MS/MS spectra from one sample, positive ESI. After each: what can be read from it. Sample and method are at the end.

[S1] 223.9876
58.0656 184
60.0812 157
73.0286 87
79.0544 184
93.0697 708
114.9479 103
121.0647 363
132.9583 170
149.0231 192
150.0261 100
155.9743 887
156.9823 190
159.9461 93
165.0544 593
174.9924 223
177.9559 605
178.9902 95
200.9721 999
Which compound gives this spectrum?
Reads as inorganic or metal-containing ion. Estimated probability 0.80. The spectrum may be mixed. Retention time: 19.7 min. Energy setting: 30.

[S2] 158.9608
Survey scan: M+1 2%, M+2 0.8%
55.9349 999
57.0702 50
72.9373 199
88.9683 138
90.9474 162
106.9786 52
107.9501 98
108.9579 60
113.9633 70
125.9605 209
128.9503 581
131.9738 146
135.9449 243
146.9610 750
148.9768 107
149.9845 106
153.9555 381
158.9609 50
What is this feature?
Reads as inorganic or metal-containing ion. Estimated probability 0.80. Retention time: 19.8 min. Energy setting: 30.

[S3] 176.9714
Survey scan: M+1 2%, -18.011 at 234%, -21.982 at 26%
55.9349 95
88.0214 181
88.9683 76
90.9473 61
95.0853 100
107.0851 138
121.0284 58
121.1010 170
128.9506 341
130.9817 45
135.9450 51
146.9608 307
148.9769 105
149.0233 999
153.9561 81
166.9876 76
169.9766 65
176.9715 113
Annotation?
Reads as inorganic or metal-containing ion. Estimated probability 0.80. Retention time: 19.8 min. Energy setting: 30.

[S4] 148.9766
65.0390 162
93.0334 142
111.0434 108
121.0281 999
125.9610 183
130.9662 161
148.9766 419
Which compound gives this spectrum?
Reads as inorganic or metal-containing ion. This scan alone may not settle the call. Estimated probability 0.78. The spectrum may be mixed. Retention time: 20.0 min. Energy setting: 30.

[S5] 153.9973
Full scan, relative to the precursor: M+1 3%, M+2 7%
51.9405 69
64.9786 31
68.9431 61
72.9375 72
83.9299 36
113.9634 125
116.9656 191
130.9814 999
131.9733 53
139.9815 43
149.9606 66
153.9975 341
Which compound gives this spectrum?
Reads as inorganic or metal-containing ion. Estimated probability 0.80. Retention time: 19.9 min. Energy setting: 30.

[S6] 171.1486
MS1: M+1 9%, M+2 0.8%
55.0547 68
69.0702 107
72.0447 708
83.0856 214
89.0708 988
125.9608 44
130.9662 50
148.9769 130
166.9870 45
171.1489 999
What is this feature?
C9H19N2O+; most likely C9H18N2O as [M+H]+. No structure assigned. Estimated probability 0.89. Retention time: 19.8 min. Energy setting: 30.
Peaks:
  55.0547 C4H7+
  69.0702 C5H9+
  72.0447 C3H6NO+
  83.0856 C6H11+
  89.0708 C3H9N2O+
  171.1489 C9H19N2O+ (precursor)
Structure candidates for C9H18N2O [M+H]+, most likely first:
  3-Cyclohexyl-1,1-dimethylurea, CN(C)C(=O)NC1CCCCC1: 0.28
  something else: 0.72

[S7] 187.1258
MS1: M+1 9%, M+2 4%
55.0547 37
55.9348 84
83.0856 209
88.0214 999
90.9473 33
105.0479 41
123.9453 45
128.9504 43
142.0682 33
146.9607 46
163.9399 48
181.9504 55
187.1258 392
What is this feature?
Tentatively 3-cyclohexyl-1,1-dimethylthiourea, CN(C)C(=S)NC1CCCCC1 or a related isomer (C9H18N2S, [M+H]+). Estimated probability 0.52. Retention time: 20.0 min. Energy setting: 30.
Peaks:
  83.0856 C6H11+
  88.0214 C3H6NS+
  105.0479 C3H9N2S+
  187.1258 C9H19N2S+ (precursor)
Structure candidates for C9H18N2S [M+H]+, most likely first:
  3-cyclohexyl-1,1-dimethylthiourea, CN(C)C(=S)NC1CCCCC1: 0.35
  something else: 0.65

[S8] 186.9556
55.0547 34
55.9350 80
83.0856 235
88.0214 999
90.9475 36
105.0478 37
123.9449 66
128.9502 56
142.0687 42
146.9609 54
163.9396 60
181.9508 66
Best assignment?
Reads as inorganic or metal-containing ion. Estimated probability 0.80. The spectrum may be mixed. Retention time: 19.8 min. Energy setting: 30.

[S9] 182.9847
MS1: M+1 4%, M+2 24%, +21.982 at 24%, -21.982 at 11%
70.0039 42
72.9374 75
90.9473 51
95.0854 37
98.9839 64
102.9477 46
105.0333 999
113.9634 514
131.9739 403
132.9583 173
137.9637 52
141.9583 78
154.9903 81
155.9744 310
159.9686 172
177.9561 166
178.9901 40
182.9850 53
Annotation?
Reads as inorganic or metal-containing ion. Estimated probability 0.80. Retention time: 19.9 min. Energy setting: 30.

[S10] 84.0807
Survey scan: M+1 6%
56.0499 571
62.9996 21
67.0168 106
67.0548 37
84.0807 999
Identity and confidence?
C5H10N+; most likely C5H9N as [M+H]+. No structure assigned. Estimated probability 0.86. Retention time: 19.9 min. Energy setting: 30.
Peaks:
  56.0499 C3H6N+
  67.0548 C5H7+
  84.0807 C5H10N+ (precursor)
Structure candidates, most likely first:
  Pentanenitrile, CCCCC#N as [M+H]+: 0.08
  Prolinol, OCC1CCCN1 as [M+H-H2O]+: 0.03
  something else: 0.89

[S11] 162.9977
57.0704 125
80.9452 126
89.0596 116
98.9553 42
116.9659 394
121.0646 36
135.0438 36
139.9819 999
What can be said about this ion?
Reads as inorganic or metal-containing ion. Estimated probability 0.80. The spectrum may be mixed. Retention time: 19.9 min. Energy setting: 30.

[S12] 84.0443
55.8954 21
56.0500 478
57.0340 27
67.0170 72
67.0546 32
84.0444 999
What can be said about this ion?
C4H6NO+; most likely C4H5NO as [M+H]+. No structure assigned. Estimated probability 0.75. The spectrum may be mixed. Retention time: 19.8 min. Energy setting: 30.
Peaks:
  56.0500 C3H6N+
  57.0340 C3H5O+
  67.0170 C4H3O+
  84.0444 C4H6NO+ (precursor)
Structure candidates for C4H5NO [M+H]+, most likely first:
  allyl isocyanate, C=CCN=C=O: 0.08
  4-methylideneazetidin-2-one, C=C1CC(=O)N1: 0.05
  something else: 0.87

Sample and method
Acquired on: Thermo Scientific Q Exactive Plus
